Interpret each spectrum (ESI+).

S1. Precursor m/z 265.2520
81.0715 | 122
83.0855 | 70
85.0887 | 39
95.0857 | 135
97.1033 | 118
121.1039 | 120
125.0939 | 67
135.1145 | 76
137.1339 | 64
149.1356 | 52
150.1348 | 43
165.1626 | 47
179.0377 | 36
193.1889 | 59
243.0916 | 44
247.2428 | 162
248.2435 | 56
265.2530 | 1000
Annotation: Likely the lipid FA 18:1 (C18H34O2, [M+H-H2O]+). Retention 491 s.

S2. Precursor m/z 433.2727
83.0838 | 68
95.0881 | 120
107.0843 | 78 C8H11+
112.9997 | 801 CH6O4P+
121.1022 | 129 C9H13+
122.1091 | 76
135.1174 | 212 C10H15+
151.1455 | 74
159.1192 | 87
165.1644 | 80 C12H21+
169.0248 | 1000 C4H10O5P+
170.0297 | 77
177.1644 | 116 C13H21+
187.0377 | 522
215.1831 | 84
247.2408 | 624 C18H31+
248.2467 | 110
321.2833 | 77
Annotation: Tentative composition C22H42O6P+. Retention 498 s.
Chance of each structure for C22H41O6P [M+H]+: CCCCCC=CCC=CCCCCCCC=COCC(O)COP(=O)(O)OC (in silico): 14% | CCCCCCCCC=CCCCCCCCC(=O)OCC1COP(=O)(OC)O1: 4% | none of these: 82%

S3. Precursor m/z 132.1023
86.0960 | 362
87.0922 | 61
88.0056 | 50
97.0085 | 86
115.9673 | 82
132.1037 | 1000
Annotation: Precursor loses CH2O2 to 86.0960. By mass alone: 87.0922 C4H11N2+, 86.0960 C5H12N+. Often a marker: 86.0960 (leucine or isoleucine immonium); isomers are possible. Ranked ion formulas (unconfirmed): C6H14NO2+ (score 0.20, explains 36%). Retention 498 s.

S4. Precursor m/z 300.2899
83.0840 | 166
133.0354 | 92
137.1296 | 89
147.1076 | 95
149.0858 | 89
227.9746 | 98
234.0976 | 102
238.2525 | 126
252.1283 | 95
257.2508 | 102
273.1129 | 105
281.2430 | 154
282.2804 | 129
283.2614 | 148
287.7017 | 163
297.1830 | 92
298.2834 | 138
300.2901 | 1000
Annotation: Ion formula C18H38NO2+; adduct and structure open. Retention 517 s.

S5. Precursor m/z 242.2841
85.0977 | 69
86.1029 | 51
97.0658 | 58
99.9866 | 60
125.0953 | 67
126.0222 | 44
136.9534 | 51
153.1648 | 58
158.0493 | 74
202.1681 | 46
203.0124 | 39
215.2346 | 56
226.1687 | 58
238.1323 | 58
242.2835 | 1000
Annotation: Tentative composition C16H36N+. Retention 510 s.

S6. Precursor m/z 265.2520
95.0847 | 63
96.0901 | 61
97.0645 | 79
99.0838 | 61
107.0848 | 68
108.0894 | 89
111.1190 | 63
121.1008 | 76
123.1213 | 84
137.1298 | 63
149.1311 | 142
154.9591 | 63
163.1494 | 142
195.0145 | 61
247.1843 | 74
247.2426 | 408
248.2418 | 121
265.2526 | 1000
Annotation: Ion formula C18H33O+; adduct and structure open. Retention 492 s.

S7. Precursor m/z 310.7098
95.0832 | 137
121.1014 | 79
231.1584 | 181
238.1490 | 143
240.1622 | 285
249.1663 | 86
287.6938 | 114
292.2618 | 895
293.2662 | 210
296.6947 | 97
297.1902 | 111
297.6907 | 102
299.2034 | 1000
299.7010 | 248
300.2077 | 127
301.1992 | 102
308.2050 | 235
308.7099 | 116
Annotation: Not annotated. Retention 496 s.

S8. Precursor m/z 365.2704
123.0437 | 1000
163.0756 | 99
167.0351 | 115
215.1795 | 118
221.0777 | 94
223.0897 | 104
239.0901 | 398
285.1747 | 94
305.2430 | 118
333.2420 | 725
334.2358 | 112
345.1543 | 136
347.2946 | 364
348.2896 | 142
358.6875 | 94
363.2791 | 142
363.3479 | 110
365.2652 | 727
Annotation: Precursor loses CH4O to 333.2420. Retention 511 s.

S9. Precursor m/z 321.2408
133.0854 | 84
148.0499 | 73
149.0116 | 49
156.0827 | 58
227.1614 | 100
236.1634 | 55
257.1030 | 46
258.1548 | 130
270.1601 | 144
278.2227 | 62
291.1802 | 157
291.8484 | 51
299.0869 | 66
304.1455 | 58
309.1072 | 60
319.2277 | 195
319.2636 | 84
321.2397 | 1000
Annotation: Ion formula C18H34NaO3+; adduct and structure open. Another ion of the same compound would help confirm this. Retention 506 s.

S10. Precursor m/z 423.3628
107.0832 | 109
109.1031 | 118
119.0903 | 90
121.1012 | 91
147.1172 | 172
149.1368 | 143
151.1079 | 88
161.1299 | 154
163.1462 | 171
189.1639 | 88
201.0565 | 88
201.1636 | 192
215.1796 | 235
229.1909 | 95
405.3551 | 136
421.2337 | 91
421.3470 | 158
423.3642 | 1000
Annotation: Tentative composition C30H47O+. Retention 495 s.

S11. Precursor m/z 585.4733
81.0703 | 131 C6H9+
119.0847 | 131 C9H11+
121.0986 | 108
133.1013 | 131 C10H13+
140.0640 | 99
147.1163 | 125 C11H15+
209.1474 | 99
223.1700 | 147 C14H23O2+
243.2080 | 175
279.2327 | 1000 C18H31O2+
297.2435 | 287 C18H33O3+
315.2502 | 543
559.3339 | 468
560.3380 | 297
567.3981 | 101
567.4657 | 866 C34H63O6+ (H2O lost)
568.4716 | 291
577.3385 | 261
Annotation: Tentative composition C34H65O7+. Retention 512 s.

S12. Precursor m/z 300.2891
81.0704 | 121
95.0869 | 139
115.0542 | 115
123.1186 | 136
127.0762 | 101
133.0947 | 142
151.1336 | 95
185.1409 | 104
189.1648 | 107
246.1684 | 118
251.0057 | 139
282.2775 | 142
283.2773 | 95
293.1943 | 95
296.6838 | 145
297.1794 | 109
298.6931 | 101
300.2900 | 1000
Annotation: Tentative composition C18H38NO2+. Retention 515 s.

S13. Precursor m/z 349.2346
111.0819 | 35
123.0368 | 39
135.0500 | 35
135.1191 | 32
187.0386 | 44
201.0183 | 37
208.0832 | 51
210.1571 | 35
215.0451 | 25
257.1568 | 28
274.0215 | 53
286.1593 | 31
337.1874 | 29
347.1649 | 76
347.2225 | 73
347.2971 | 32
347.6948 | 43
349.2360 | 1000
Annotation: Tentative composition C19H34NaO4+. Another ion of the same compound would help confirm this. Retention 505 s.

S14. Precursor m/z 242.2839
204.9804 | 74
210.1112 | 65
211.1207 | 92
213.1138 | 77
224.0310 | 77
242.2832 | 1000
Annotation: Tentative composition C16H36N+. Retention 509 s.

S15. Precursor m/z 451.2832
79.0583 | 74
112.9994 | 331 CH6O4P+
163.0702 | 82
169.0267 | 891 C4H10O5P+
170.0308 | 86
187.0353 | 123 C4H12O6P+
219.1125 | 74
251.2518 | 78
309.0169 | 78
337.2723 | 193 C21H37O3+
339.2292 | 127 C16H36O5P+
339.2852 | 1000
340.2930 | 152
355.2154 | 96
415.3190 | 76
433.2702 | 676 C22H42O6P+ (H2O lost)
434.2819 | 96
437.3449 | 92
Annotation: C22H44O7P+; most likely C22H43O7P as [M+H]+. No structure assigned. Retention 514 s.
Chance of each structure for C22H43O7P [M+H]+: CCCCCCCCC=CCCCCCCCC(=O)OCC(O)COP(=O)(O)OC: 30% | CCCCCCCCC=CCCCCCCCC(=O)OC(CO)COP(=O)(O)OC: 22% | CCCCCCCCC=CCCCCCCCC(=O)OCC(O)COCP(=O)(O)O: 7% | none of these: 41%

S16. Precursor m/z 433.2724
81.0720 | 65
95.0864 | 164 C7H11+
97.1008 | 69 C7H13+
109.1015 | 78 C8H13+
112.9997 | 680 CH6O4P+
121.1011 | 133 C9H13+
123.1216 | 71
135.1172 | 243 C10H15+
151.1478 | 151 C11H19+
165.1631 | 51 C12H21+
169.0261 | 1000 C4H10O5P+
185.0173 | 56
187.0380 | 665
247.2433 | 819 C18H31+
248.2430 | 148
321.2764 | 55 C21H37O2+
431.2535 | 62
431.2986 | 49
Annotation: Tentative composition C22H42O6P+. Retention 500 s.
Chance of each structure for C22H41O6P [M+H]+: CCCCCC=CCC=CCCCCCCC=COCC(O)COP(=O)(O)OC (in silico): 14% | CCCCCCCCC=CCCCCCCCC(=O)OCC1COP(=O)(OC)O1: 4% | none of these: 82%

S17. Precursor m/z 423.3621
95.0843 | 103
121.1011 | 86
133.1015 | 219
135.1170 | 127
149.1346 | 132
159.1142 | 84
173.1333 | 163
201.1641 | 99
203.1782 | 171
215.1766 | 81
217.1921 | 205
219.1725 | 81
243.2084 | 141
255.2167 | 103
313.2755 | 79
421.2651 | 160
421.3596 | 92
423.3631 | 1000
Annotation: Ion formula C30H47O+; adduct and structure open. Retention 498 s.

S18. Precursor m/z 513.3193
85.1009 | 34
136.0759 | 29
151.9817 | 34
155.0065 | 118
173.0195 | 52
245.0412 | 25
341.2482 | 29
341.3056 | 1000 C21H41O3+
342.2673 | 36
342.3069 | 321
345.1696 | 24
421.2733 | 30
477.2952 | 119 C24H46O7P+ (2 H2O lost)
478.2990 | 37
479.2904 | 25
495.3104 | 50 C24H48O8P+ (H2O lost)
511.2674 | 28
511.3496 | 36
Annotation: A weak lead: LPG 18:0, C24H49O9P, [M+H]+. Retention 516 s.

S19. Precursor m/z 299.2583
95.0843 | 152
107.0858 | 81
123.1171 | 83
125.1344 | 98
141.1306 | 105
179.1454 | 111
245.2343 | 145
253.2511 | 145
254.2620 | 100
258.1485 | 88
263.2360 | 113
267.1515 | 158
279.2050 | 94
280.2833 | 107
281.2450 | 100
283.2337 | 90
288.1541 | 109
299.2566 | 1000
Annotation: Ion formula C18H35O3+; adduct and structure open. Retention 507 s.

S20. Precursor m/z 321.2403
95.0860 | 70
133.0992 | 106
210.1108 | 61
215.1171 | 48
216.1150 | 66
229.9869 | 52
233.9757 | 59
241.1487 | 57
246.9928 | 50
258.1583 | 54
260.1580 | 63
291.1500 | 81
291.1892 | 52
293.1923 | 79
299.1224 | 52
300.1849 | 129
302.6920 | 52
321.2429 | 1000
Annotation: Tentative composition C18H34NaO3+. Another ion of the same compound would help confirm this. Retention 507 s.

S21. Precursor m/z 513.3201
81.0735 | 34
145.0652 | 23
155.0109 | 57 C3H8O5P+
173.0217 | 106 C3H10O6P+
247.0603 | 73
271.1631 | 27
303.2826 | 29
341.3041 | 1000 C21H41O3+
342.3126 | 203
365.6660 | 24
398.7334 | 30
421.2825 | 24
433.2847 | 39
477.2940 | 113 C24H46O7P+ (2 H2O lost)
478.2979 | 37
479.3172 | 34
480.2627 | 24
495.3077 | 79 C24H48O8P+ (H2O lost)
Annotation: A weak lead: LPG 18:0, C24H49O9P, [M+H]+. Retention 518 s.

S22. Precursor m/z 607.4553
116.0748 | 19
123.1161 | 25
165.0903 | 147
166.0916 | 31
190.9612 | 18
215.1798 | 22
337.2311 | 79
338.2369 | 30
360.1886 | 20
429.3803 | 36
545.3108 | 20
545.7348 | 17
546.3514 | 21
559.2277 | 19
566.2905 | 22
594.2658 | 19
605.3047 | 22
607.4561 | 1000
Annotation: Tentative composition C34H64NaO7+. This scan alone may not settle the call. Retention 511 s.

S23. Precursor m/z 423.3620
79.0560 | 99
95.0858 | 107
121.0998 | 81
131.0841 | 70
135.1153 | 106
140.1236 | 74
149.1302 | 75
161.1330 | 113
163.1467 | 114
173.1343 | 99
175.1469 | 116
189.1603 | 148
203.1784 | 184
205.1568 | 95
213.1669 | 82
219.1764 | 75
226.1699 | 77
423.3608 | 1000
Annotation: Ion formula C30H47O+; adduct and structure open. This scan alone may not settle the call. Retention 497 s.

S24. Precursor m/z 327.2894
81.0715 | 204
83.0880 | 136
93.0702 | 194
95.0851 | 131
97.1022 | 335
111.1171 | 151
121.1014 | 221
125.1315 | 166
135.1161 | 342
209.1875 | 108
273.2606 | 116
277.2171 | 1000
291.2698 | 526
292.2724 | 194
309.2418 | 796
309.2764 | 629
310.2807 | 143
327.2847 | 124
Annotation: Ion formula C20H39O3+; adduct and structure open. Retention 505 s.

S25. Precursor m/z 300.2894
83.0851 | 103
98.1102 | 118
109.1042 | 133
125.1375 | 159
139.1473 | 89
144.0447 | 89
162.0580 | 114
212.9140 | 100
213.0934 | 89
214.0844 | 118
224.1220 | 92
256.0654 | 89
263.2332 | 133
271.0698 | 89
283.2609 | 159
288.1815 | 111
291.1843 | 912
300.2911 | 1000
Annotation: Tentative composition C18H38NO2+. Some main peaks are unassigned, so the spectrum may be mixed. Retention 519 s.

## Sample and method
Species: Mus musculus
Acquired on: Bruker impact HD (Q-TOF)
Material: cecum
Time: embryonic day 17.5
Study: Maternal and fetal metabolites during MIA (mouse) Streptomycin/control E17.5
